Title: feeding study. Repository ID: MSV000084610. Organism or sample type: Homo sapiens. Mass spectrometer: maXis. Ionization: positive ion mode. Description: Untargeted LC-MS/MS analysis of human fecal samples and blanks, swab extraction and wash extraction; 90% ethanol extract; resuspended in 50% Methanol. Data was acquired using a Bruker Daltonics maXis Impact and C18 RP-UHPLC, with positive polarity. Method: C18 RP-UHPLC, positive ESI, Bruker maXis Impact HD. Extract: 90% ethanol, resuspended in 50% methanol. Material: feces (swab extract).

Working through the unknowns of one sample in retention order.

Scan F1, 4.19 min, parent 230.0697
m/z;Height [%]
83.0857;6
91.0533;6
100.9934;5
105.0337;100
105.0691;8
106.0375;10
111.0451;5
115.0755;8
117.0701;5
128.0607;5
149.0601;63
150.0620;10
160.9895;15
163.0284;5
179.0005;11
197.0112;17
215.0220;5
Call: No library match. Formula: undetermined. By mass alone: 115.0755 C6H11O2+, 83.0857 C6H11+.

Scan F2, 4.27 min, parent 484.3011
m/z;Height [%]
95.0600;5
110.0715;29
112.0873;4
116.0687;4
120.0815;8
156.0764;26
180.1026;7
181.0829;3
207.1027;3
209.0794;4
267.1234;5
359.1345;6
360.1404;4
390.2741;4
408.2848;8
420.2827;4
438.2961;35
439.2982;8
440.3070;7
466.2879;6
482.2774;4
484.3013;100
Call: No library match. Candidate ion formulas, none certain: C24H42N3O7+ (71% of fragment height). Neutral losses: CH2O2 to 438.2961. By mass alone: 156.0764 C6H10N3O2+, 120.0815 C8H10N+, 95.0600 C5H7N2+.

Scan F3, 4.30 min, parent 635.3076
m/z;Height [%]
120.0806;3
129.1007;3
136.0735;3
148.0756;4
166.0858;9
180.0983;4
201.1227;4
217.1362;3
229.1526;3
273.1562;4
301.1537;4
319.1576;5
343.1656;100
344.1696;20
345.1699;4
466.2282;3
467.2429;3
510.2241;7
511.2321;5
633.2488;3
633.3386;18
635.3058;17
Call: Tentative composition C34H43N4O8+. The call may need more than this one scan.
Fragment ions: 166.0858: C9H12NO2+; 301.1537: C17H21N2O3+; 343.1656: C19H23N2O4+; 510.2241: C27H32N3O7+; 511.2321: C29H35O8+; 635.3058: precursor

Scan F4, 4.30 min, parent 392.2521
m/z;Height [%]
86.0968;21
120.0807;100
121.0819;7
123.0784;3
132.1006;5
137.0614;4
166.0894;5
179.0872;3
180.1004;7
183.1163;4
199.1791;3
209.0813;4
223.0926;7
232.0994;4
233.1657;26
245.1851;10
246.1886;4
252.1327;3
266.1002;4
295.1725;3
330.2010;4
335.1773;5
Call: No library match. Formula: undetermined. By mass alone: 120.0807 C8H10N+, 86.0968 C5H12N+.

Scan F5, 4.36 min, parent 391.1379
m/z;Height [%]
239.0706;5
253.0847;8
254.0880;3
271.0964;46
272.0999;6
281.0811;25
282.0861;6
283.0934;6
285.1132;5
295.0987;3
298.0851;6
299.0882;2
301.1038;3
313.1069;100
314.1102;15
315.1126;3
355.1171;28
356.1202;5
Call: Likely formula C20H22O8 ([M+H]+, ion C20H23O8+).
Possible structures for C20H22O8 [M+H]+ (probability): COc1cc(CCC(=O)O)cc(-c2cc(CCC(=O)O)cc(OC)c2O)c1O: 30%; COc1ccc(-c2c(CCC(=O)O)cc(OC)c(OC)c2OC)c(C(=O)O)c1: 4%; something else: 66%
Fragment ions: 239.0706: C15H11O3+; 271.0964: C16H15O4+; 281.0811: C17H13O4+; 285.1132: C17H17O4+; 313.1069: C18H17O5+ loss of C2H6O3; 355.1171: C20H19O6+ loss of 2 H2O

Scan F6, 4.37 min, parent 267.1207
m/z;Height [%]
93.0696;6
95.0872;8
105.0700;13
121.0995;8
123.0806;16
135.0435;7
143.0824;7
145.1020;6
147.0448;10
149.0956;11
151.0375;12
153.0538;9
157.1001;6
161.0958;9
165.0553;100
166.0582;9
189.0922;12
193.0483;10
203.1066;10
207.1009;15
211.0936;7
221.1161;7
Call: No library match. Candidate ion formulas, none certain: C12H20NaO5+ (79% of fragment height). By mass alone: 105.0700 C8H9+, 93.0696 C7H9+.

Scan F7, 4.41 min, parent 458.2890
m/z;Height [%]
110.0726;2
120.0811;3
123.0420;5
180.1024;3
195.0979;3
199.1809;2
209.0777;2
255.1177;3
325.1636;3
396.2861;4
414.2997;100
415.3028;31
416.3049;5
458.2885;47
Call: Tentative composition C27H40NO5+.
Fragment ions: 414.2997: C26H40NO3+ loss of CO2; 458.2885: precursor

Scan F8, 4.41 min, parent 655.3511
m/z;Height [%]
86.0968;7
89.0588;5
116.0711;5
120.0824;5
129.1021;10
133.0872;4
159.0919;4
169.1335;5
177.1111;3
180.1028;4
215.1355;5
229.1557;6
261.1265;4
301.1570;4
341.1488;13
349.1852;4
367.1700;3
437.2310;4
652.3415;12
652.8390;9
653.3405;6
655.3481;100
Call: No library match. Formula: undetermined. By mass alone: 159.0919 C10H11N2+, 116.0711 C5H10NO2+, 86.0968 C5H12N+.

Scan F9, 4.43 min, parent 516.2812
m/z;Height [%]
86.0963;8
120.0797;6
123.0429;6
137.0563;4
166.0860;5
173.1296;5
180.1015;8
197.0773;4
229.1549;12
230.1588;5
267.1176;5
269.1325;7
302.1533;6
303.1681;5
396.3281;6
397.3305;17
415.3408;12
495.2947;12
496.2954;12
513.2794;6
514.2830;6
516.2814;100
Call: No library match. Formula: undetermined. By mass alone: 86.0963 C5H12N+.

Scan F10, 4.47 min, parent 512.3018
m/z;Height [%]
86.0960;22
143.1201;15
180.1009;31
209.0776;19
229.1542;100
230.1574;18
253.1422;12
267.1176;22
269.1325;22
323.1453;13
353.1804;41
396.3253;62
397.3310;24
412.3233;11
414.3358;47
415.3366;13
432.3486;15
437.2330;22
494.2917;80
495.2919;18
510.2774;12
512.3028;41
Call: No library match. Formula: undetermined. Neutral losses: H2O to 494.2917. By mass alone: 86.0960 C5H12N+.

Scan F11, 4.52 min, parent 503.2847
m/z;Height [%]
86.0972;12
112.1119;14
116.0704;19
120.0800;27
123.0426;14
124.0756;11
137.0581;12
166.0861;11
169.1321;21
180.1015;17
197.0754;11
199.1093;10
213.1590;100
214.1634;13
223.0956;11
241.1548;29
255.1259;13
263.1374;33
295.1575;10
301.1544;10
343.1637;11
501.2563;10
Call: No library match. Formula: undetermined. By mass alone: 116.0704 C5H10NO2+, 112.1119 C7H14N+, 86.0972 C5H12N+.

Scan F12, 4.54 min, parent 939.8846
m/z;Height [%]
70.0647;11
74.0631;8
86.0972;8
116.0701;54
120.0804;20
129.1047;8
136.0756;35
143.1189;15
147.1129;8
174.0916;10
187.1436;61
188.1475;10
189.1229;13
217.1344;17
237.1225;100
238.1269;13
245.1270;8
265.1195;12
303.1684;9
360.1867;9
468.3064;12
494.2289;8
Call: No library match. Formula: undetermined. By mass alone: 147.1129 C6H15N2O2+, 143.1189 C7H15N2O+, 120.0804 C8H10N+, 116.0701 C5H10NO2+, 86.0972 C5H12N+, 70.0647 C4H8N+.

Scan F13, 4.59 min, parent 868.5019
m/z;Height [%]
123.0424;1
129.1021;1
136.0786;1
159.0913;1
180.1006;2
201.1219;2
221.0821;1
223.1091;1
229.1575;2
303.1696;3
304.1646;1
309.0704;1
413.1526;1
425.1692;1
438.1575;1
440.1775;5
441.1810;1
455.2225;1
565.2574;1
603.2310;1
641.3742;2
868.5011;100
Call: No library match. Formula: undetermined. By mass alone: 159.0913 C10H11N2+.

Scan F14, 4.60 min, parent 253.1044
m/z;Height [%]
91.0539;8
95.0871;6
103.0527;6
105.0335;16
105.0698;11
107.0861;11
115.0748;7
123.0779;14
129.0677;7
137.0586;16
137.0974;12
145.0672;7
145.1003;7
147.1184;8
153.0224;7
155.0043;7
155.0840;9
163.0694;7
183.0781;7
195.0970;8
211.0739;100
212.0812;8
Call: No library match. Formula: undetermined. By mass alone: 107.0861 C8H11+, 91.0539 C7H7+.

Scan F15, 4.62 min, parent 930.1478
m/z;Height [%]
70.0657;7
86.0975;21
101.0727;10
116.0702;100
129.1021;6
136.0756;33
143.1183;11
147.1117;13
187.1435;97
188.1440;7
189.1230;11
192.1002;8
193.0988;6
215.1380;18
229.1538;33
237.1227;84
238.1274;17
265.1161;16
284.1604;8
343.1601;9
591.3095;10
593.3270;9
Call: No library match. Formula: undetermined. By mass alone: 143.1183 C7H15N2O+, 116.0702 C5H10NO2+, 70.0657 C4H8N+.

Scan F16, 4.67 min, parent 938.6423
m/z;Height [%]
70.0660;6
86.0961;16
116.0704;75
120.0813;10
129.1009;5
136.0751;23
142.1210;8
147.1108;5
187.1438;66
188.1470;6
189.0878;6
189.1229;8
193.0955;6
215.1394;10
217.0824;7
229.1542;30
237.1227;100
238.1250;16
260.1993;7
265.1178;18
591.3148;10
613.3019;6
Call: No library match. Formula: undetermined. By mass alone: 120.0813 C8H10N+, 116.0704 C5H10NO2+, 86.0961 C5H12N+, 70.0660 C4H8N+.

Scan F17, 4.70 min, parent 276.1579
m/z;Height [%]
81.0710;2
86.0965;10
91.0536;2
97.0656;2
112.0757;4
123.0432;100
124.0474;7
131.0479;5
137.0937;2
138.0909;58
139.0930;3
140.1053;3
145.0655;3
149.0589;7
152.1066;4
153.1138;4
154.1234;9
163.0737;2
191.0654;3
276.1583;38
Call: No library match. Formula: undetermined. By mass alone: 154.1234 C9H16NO+, 86.0965 C5H12N+.

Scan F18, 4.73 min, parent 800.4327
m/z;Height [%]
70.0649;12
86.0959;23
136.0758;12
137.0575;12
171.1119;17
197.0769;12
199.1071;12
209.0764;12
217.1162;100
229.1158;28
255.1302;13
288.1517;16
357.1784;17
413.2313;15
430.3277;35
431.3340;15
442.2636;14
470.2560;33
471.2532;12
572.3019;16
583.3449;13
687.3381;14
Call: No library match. Formula: undetermined. By mass alone: 86.0959 C5H12N+, 70.0649 C4H8N+.

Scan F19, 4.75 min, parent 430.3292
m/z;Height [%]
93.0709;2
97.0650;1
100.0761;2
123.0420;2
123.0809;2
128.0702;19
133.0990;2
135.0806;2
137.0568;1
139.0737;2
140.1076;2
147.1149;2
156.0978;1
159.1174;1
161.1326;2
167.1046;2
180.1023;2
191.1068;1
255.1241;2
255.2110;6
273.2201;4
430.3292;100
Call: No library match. Formula: undetermined. By mass alone: 161.1326 C12H17+, 159.1174 C12H15+, 140.1076 C8H14NO+, 135.0806 C9H11O+, 100.0761 C5H10NO+, 97.0650 C6H9O+.

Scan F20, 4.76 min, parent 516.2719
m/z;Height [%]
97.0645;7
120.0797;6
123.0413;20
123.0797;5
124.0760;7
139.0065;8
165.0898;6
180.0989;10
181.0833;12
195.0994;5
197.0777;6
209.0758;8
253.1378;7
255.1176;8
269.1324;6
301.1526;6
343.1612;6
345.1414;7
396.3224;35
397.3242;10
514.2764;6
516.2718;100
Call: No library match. Formula: undetermined. By mass alone: 124.0760 C7H10NO+.

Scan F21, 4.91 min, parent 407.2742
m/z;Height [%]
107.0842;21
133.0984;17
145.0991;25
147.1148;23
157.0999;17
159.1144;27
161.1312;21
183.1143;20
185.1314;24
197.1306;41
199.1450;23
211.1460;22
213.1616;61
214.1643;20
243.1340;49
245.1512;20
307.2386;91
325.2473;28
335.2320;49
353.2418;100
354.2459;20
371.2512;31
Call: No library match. Formula: undetermined. Neutral losses: 3 H2O to 353.2418.

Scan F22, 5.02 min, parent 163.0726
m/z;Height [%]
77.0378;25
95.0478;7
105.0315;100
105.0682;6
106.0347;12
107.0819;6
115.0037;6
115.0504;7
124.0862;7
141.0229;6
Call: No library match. Candidate ion formulas, none certain: C6H7N6+ (49% of fragment height). By mass alone: 124.0862 C6H10N3+, 115.0504 C4H7N2O2+.
